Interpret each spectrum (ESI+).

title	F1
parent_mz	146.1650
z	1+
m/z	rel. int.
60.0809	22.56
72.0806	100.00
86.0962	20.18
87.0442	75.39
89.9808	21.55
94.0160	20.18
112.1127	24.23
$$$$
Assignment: Likely spermidine, NCCCCNCCCN or a close isomer (C7H19N3, [M+H]+). Class: Organonitrogen compounds. The spectrum may be mixed. RT 8.3 min. Energy setting: 50.
Fragment ions: 60.0809 = C3H10N+ (C4H10N2 lost); 72.0806 = C4H10N+ (C3H10N2 lost); 86.0962 = C5H12N+ (C2H8N2 lost)
Ranked candidates for C7H19N3 [M+H]+: spermidine, NCCCCNCCCN: 44%; none of these: 56%

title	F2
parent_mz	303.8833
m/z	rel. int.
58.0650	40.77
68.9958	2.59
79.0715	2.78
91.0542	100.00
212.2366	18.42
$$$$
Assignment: By mass alone: 91.0542 C7H7+, 58.0650 C3H8N+. Often a marker: 91.0542 (benzyl or tropylium); isomers are possible. The spectrum may be mixed. RT 8.3 min. Energy setting: 50.

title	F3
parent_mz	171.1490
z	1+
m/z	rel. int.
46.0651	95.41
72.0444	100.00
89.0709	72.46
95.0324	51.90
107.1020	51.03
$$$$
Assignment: Likely formula C9H18N2O ([M+H]+, ion C9H19N2O+). Class: Organic carbonic acids and derivatives. RT 8.3 min. Energy setting: 50.
Fragment ions: 46.0651 = C2H8N+; 72.0444 = C3H6NO+ (C6H13N lost); 89.0709 = C3H9N2O+ (C6H10 lost)
Ranked candidates for C9H18N2O [M+H]+: 3-Cyclohexyl-1,1-dimethylurea, CN(C)C(=O)NC1CCCCC1: 15%; none of these: 85%

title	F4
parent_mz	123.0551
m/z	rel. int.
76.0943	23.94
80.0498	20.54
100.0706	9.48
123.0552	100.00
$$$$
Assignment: Best ion formula, uncertain: C6H7N2O+. RT 8.3 min. Energy setting: 50.

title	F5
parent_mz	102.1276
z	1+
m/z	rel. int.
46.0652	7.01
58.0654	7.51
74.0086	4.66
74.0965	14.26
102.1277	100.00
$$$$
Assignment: [M+H]+ of C6H15N, probably Triethylamine, CCN(CC)CC. Class: Organonitrogen compounds. RT 8.3 min. Energy setting: 50.
Fragment ions: 46.0652 = C2H8N+ (C4H8 lost); 58.0654 = C3H8N+ (C3H8 lost); 74.0965 = C4H12N+ (C2H4 lost); 102.1277 = precursor
Ranked candidates for C6H15N [M+H]+: Triethylamine, CCN(CC)CC: 71%; none of these: 29%

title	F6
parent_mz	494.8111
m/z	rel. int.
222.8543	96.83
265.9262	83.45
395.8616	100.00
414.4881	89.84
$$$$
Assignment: Reads as inorganic or metal-containing ion. RT 8.3 min. Energy setting: 50.

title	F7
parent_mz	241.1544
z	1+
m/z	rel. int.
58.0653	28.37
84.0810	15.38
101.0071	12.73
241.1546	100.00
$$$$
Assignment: Best ion formula, uncertain: C12H21N2O3+. RT 8.3 min. Energy setting: 50.
Fragment ions: 58.0653 = C3H8N+; 84.0810 = C5H10N+; 241.1546 = precursor

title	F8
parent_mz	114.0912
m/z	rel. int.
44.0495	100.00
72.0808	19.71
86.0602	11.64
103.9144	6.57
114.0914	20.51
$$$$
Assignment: Likely formula C6H11NO ([M+H]+, ion C6H12NO+). The spectrum may be mixed. RT 8.3 min. Energy setting: 50.
Fragment ions: 44.0495 = C2H6N+ (C4H6O lost); 72.0808 = C4H10N+ (C2H2O lost); 86.0602 = C4H8NO+ (C2H4 lost); 114.0914 = precursor
Ranked candidates: N-ethyl-N-(2-hydroxyethyl)acetamide, CCN(CCO)C(C)=O as [M+H-H2O]+ (in silico): 6%; 1-(2,3-dimethylaziridin-1-yl)ethanone, CC(=O)N1C(C)C1C as [M+H]+: 5%; N-acetylpyrrolidine, CC(=O)N1CCCC1 as [M+H]+: 5%; none of these: 84%

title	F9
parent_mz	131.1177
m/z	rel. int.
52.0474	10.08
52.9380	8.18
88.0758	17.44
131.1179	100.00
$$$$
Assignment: Likely formula C6H14N2O ([M+H]+, ion C6H15N2O+). RT 8.3 min. Energy setting: 50.

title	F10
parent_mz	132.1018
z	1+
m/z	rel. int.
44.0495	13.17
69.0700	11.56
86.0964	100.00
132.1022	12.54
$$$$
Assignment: Likely Leucine, CC(C)CC(N)C(=O)O or a close isomer (C6H13NO2, [M+H]+). Class: Carboxylic acids and derivatives. RT 8.4 min. Energy setting: 50.
Fragment ions: 44.0495 = C2H6N+ (C4H8O2 lost); 69.0700 = C5H9+ (CH5NO2 lost); 86.0964 = C5H12N+ (CH2O2 lost); 132.1022 = precursor
Ranked candidates for C6H13NO2 [M+H]+: Leucine, CC(C)CC(N)C(=O)O: 82%; none of these: 18%

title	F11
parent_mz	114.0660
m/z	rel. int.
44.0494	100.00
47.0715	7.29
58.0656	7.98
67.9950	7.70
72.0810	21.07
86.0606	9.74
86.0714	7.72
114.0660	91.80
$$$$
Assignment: [M+H]+ of C4H7N3O, probably Creatinine, CN1CC(=O)NC1=N. Class: Carboxylic acids and derivatives. RT 8.4 min. Energy setting: 50.
Fragment ions: 44.0494 = C2H6N+ (C2H2N2O lost); 58.0656 = C3H8N+ (CN2O lost); 86.0714 = C3H8N3+ (CO lost); 114.0660 = precursor
Ranked candidates for C4H7N3O [M+H]+: Creatinine, CN1CC(=O)NC1=N: 87%; none of these: 13%

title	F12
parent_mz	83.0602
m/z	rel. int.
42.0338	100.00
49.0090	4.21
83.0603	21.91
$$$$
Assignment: The ion is C4H7N2+. A better scan would help confirm this. The spectrum may be mixed. RT 8.4 min. Energy setting: 50.
Fragment ions: 42.0338 = C2H4N+ (C2H3N lost); 83.0603 = precursor

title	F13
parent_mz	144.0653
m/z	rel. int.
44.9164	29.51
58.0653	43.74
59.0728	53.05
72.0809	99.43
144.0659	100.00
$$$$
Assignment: Likely formula C6H9NO3 ([M+H]+, ion C6H10NO3+). The spectrum may be mixed. RT 8.4 min. Energy setting: 50.
Fragment ions: 58.0653 = C3H8N+ (C3H2O3 lost); 72.0809 = C4H10N+ (C2O3 lost); 144.0659 = precursor
Ranked candidates for C6H9NO3 [M+H]+: Trimethadione, CN1C(=O)OC(C)(C)C1=O: 47%; CN1CC2OC(=O)OC2C1: 9%; 4-methyl-1,4-oxazepane-2,7-dione, CN1CCC(=O)OC(=O)C1: 5%; none of these: 39%

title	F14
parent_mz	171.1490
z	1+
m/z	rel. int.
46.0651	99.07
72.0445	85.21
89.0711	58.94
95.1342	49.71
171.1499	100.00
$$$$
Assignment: Likely formula C9H18N2O ([M+H]+, ion C9H19N2O+). Class: Organic carbonic acids and derivatives. RT 8.4 min. Energy setting: 50.
Fragment ions: 46.0651 = C2H8N+; 72.0445 = C3H6NO+ (C6H13N lost); 89.0711 = C3H9N2O+ (C6H10 lost); 171.1499 = precursor
Ranked candidates for C9H18N2O [M+H]+: 3-Cyclohexyl-1,1-dimethylurea, CN(C)C(=O)NC1CCCCC1: 15%; none of these: 85%

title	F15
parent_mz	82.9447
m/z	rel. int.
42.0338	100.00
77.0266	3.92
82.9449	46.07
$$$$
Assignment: Best ion formula, uncertain: CHCl2+. May be an in-source fragment. Much of the strong signal is not assigned to this ion. RT 8.4 min. Energy setting: 50.

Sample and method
Source: Homo sapiens (uninfected)
Mass spectrometer: Thermo Orbitrap Exploris 240
This injection: health: uninfected; time: 8 h; material: red blood cells; dose: 41 µM; chromatography: HILIC; Atlantis Premier BEH Z-HILIC (100 x 2.1mm, 1.7um)
Study: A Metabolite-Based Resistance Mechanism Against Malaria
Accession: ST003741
